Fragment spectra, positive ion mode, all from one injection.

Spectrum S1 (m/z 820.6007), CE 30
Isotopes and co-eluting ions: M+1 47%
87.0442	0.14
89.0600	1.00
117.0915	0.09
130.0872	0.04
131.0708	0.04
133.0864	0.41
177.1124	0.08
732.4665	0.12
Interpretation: Tentatively CCCCCCCCCCCCOCCOCCOCCOCCOCCOCCOCCOCCOCCOCCOCCOCCOCCOCCO or a related isomer (C40H82O15, [M+NH4]+). Likely class: Organooxygen compounds. Confidence 0.54. RT = 7.2 min.
Ranked candidates for C40H82O15 [M+NH4]+: CCCCCCCCCCCCOCCOCCOCCOCCOCCOCCOCCOCCOCCOCCOCCOCCOCCOCCO, p=0.54 | none of these, p=0.46
Annotated peaks: 87.0442 = C4H7O2+ | 89.0600 = C4H9O2+ | 117.0915 = C6H13O2+ | 133.0864 = C6H13O3+ | 177.1124 = C8H17O4+

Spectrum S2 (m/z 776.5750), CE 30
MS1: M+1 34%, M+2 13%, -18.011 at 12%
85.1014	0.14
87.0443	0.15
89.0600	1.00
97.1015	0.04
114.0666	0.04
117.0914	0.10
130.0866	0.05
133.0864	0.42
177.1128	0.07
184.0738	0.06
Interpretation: C38H82NO14+; most likely C38H78O14 as [M+NH4]+. No structure assigned. Likely class: Organooxygen compounds. Confidence 0.89. RT = 7.2 min.
Ranked candidates for C38H78O14 [M+NH4]+: CCCCCCCCCCCCOCCOCCOCCOCCOCCOCCOCCOCCOCCOCCOCCOCCOCCO, p=0.30 | none of these, p=0.70
Annotated peaks: 85.1014 = C6H13+ | 87.0443 = C4H7O2+ | 89.0600 = C4H9O2+ | 117.0914 = C6H13O2+ | 133.0864 = C6H13O3+ | 177.1128 = C8H17O4+

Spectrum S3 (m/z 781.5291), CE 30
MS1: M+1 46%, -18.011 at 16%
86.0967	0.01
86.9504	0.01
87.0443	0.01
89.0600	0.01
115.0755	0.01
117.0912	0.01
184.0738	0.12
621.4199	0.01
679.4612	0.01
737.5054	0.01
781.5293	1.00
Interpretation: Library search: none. Formula: undetermined. Fragments with one fitting formula: 117.0912 C6H13O2+, 115.0755 C6H11O2+, 86.0967 C5H12N+. RT = 7.2 min

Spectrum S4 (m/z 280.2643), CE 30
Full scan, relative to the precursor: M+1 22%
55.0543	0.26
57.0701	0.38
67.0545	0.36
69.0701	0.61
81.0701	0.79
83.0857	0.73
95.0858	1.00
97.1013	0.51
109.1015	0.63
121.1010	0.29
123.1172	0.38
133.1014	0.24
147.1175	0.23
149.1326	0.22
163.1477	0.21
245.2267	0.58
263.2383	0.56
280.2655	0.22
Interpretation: Tentatively the lipid FA 18:2 amide (C18H33NO, [M+H]+). Confidence 0.66. RT = 7.2 min.
Annotated peaks: 55.0543 = C4H7+ | 57.0701 = C4H9+ | 67.0545 = C5H7+ | 69.0701 = C5H9+ | 81.0701 = C6H9+ | 83.0857 = C6H11+ | 95.0858 = C7H11+ | 97.1013 = C7H13+ | 109.1015 = C8H13+ | 121.1010 = C9H13+ | 123.1172 = C9H15+ | 133.1014 = C10H13+ | 147.1175 = C11H15+ | 149.1326 = C11H17+ | 163.1477 = C12H19+ | 245.2267 = C18H29+ (loss of H2O + NH3) | 263.2383 = C18H31O+ (loss of NH3) | 280.2655 = C18H34NO+ (precursor)

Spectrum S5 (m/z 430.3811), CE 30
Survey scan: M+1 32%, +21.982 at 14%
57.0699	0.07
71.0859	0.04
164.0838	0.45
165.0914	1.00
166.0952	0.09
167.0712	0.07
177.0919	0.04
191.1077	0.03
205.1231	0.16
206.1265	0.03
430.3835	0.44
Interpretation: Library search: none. Formula: undetermined. Fragments with one fitting formula: 167.0712 C9H11O3+, 165.0914 C10H13O2+, 57.0699 C4H9+. RT = 7.2 min

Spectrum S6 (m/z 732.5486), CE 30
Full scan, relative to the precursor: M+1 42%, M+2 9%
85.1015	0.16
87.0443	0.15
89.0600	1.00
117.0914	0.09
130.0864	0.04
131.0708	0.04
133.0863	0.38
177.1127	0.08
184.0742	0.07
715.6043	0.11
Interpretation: Tentatively CCCCCCCCCCCCOCCOCCOCCOCCOCCOCCOCCOCCOCCOCCOCCOCCO or a related isomer (C36H74O13, [M+NH4]+). Likely class: Organooxygen compounds. Confidence 0.53. RT = 7.2 min.
Ranked candidates for C36H74O13 [M+NH4]+: CCCCCCCCCCCCOCCOCCOCCOCCOCCOCCOCCOCCOCCOCCOCCOCCO, p=0.53 | none of these, p=0.47
Annotated peaks: 85.1015 = C6H13+ | 87.0443 = C4H7O2+ | 89.0600 = C4H9O2+ | 117.0914 = C6H13O2+ | 133.0863 = C6H13O3+ | 177.1127 = C8H17O4+

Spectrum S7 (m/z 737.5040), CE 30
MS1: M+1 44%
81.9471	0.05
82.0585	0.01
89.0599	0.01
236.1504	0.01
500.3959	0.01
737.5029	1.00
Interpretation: The ion is C36H74NaO13+. This ion alone may not settle the call. RT = 7.2 min

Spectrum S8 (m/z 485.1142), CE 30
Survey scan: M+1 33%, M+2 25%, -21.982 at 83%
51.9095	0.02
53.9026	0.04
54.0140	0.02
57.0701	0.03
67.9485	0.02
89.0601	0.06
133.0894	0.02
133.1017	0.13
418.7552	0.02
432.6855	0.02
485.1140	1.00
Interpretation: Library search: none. Formula: undetermined. Fragments with one fitting formula: 133.1017 C10H13+, 89.0601 C4H9O2+, 57.0701 C4H9+. Commonly read as 89.0601 (polyethylene glycol unit), though other structures fit. RT = 7.3 min

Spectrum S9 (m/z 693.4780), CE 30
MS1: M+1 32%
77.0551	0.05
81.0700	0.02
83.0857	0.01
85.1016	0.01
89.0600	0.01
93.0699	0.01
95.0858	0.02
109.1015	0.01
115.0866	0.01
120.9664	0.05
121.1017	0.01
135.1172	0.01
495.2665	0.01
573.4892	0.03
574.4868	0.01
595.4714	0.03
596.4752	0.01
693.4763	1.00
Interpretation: Tentative composition C34H70NaO12+. This ion alone may not settle the call. RT = 7.3 min

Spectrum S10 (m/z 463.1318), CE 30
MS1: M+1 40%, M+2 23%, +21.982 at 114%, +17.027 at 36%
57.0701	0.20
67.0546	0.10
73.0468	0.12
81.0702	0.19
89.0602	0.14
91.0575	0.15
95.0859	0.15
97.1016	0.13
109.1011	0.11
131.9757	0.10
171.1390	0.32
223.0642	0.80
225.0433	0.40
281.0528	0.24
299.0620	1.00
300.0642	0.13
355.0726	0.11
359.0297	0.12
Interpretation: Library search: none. Formula: undetermined. Fragments with one fitting formula: 171.1390 C10H19O2+, 109.1011 C8H13+, 97.1016 C7H13+, 95.0859 C7H11+, 89.0602 C4H9O2+, 81.0702 C6H9+, 67.0546 C5H7+, 57.0701 C4H9+. RT = 7.3 min

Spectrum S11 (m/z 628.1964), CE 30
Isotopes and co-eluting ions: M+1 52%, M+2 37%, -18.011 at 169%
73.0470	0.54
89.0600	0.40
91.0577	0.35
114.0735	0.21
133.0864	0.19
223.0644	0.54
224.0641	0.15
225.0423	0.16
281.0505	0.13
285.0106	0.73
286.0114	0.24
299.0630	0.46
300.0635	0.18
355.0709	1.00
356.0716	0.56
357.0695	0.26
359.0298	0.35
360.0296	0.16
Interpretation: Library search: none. Formula: undetermined. Fragments with one fitting formula: 133.0864 C6H13O3+, 89.0600 C4H9O2+. Commonly read as 133.0864 (polyethylene glycol unit), 89.0600 (polyethylene glycol unit), though other structures fit. RT = 7.3 min

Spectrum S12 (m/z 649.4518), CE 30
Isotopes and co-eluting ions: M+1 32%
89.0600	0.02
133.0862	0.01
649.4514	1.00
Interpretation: C32H66NaO11+; most likely C32H66O11 as [M+Na]+. No structure assigned. Likely class: Organooxygen compounds. This ion alone may not settle the call. Confidence 0.84. RT = 7.3 min.
Annotated peaks: 89.0600 = C4H9O2+ | 133.0862 = C6H13O3+ | 649.4514 = C32H66NaO11+ (precursor)

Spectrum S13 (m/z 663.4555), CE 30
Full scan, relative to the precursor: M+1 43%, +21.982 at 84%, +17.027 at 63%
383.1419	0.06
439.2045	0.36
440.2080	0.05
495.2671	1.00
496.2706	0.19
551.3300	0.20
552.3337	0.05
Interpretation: [M+H]+ of C42H63O4P, probably Tris(2,4-di-tert-butylphenyl)phosphate, CC(C)(C)c1ccc(OP(=O)(Oc2ccc(C(C)(C)C)cc2C(C)(C)C)Oc2ccc(C(C)(C)C)cc2C(C)(C)C)c(C(C)(C)C)c1. Likely class: Organic phosphoric acids and derivatives. Confidence 0.83. RT = 7.3 min.
Ranked candidates for C42H63O4P [M+H]+: Tris(2,4-di-tert-butylphenyl)phosphate, CC(C)(C)c1ccc(OP(=O)(Oc2ccc(C(C)(C)C)cc2C(C)(C)C)Oc2ccc(C(C)(C)C)cc2C(C)(C)C)c(C(C)(C)C)c1, p=0.83 | none of these, p=0.17
Annotated peaks: 383.1419 = C22H24O4P+ | 439.2045 = C26H32O4P+ | 495.2671 = C30H40O4P+ | 551.3300 = C34H48O4P+

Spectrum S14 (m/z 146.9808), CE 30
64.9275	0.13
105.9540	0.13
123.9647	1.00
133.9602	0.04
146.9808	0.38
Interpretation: Probably not a sample metabolite as such: magnesium adduct ion, MgC2H4N2O2Cl+. Confidence 0.69. RT = 7.3 min

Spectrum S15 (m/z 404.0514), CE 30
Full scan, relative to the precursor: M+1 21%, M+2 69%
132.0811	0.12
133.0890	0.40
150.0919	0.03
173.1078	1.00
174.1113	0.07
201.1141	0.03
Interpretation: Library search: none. Formula: undetermined. Fragments with one fitting formula: 173.1078 C11H13N2+, 132.0811 C9H10N+. RT = 7.3 min

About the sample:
Acquired on: Thermo Orbitrap Exploris 120
Study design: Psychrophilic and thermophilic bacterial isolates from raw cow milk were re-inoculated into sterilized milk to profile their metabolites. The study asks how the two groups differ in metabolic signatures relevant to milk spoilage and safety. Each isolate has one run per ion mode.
Method: positive ion mode
Group: thermophile
Strain: isolate FR1
Treatment: thermophilic isolate inoculated, 55 C for 48 hours
Material: sterilized milk culture
Title: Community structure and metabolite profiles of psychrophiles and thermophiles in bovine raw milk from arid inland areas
